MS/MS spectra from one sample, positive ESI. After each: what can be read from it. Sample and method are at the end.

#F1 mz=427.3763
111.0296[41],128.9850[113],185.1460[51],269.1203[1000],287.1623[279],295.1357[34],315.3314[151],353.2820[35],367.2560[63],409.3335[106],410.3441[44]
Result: Tentative composition C26H51O4+. Much of the strong signal is not assigned to this ion. It comes off at 4942 s.

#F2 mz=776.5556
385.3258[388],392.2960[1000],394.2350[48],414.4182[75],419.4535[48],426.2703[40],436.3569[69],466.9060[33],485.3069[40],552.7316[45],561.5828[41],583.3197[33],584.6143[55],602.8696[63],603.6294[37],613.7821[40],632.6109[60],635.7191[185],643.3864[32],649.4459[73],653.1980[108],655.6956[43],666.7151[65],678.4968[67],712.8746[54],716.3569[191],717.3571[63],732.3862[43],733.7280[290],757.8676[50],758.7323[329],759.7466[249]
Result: Tentative composition C45H79NO7P+. It comes off at 4956 s.

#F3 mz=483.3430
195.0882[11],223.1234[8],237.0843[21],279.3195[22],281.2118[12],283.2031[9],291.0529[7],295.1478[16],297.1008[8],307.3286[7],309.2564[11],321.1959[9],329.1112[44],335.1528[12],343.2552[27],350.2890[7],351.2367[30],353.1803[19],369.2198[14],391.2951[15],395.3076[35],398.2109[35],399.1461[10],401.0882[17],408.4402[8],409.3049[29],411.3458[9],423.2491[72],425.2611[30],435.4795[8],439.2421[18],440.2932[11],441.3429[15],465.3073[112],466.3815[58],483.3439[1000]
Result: Tentative composition C29H48NaO4+. Another ion of the same compound would help confirm this. It comes off at 4954 s.

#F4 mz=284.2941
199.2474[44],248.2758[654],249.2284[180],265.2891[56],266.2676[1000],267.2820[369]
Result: Tentative composition C18H38NO+. It comes off at 4945 s.

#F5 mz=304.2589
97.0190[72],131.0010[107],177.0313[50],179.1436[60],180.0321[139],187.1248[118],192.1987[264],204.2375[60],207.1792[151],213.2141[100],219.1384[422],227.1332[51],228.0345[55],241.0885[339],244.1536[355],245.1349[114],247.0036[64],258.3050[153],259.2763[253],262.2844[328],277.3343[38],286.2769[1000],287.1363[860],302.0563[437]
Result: Tentative composition C18H35NNaO+. Another ion of the same compound would help confirm this. It comes off at 4940 s.

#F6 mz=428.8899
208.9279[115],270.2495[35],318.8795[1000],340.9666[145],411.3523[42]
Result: Composition C9H16Cl6O4P+; not identified further. A better scan would help confirm this. It comes off at 4953 s.

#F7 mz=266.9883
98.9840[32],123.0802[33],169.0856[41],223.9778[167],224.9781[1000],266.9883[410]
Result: Likely inorganic or metal-containing ion. Confidence 0.80. It comes off at 4940 s.

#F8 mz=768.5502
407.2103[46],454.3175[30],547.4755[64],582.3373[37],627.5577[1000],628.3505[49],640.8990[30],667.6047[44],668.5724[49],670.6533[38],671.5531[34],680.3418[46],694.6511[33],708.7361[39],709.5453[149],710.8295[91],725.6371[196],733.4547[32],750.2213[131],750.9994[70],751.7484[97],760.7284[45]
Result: Tentative composition C43H79NO8P+. Likely class: Glycerophospholipids. Confidence 0.58. It comes off at 4937 s.
Peak assignments: 668.5724 = C40H79NO4P+ loss of C3O4; 627.5577 = C41H73NO3+•

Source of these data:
Organism or sample type: Mus musculus
Mass spectrometer: LTQ Orbitrap Velos
Sample metadata: material: brain cortex; strain: C57BL/6J; treatment: West Nile virus E218A mutant; extract: MPLEx chloroform/methanol, lipid phase; time: 6 days; method: LC-MS/MS lipidomics, positive mode, C18 150 mm
Project: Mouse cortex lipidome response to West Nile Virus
